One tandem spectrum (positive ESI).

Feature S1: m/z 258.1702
{69.0706, 1.4} / {84.0814, 100.0} (C5H10N+) / {104.1073, 3.8} / {123.0445, 1.5} / {144.1019, 42.1} (C7H14NO2+) / {163.0388, 1.8} / {212.1284, 1.6} / {234.9595, 1.3}
{249.9305, 1.2} / {258.1696, 75.2} (precursor)
-> Best ion formula, uncertain: C13H24NO4+. Confidence 0.76. RT = 80 s.
Candidates for C13H23NO4 [M+H]+, with the chance of each: C=C(C)CC(NC(=O)C(O)CC(C)C)C(=O)OC, p=0.05 | COC(=O)C(CC1CC1)NC(=O)C(O)CC(C)C, p=0.05 | C=CCCC(NC(=O)C(O)CC(C)C)C(=O)OC, p=0.03 | none of these, p=0.87

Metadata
Source: Solanum tuberosum
MS platform: Orbitrap
Run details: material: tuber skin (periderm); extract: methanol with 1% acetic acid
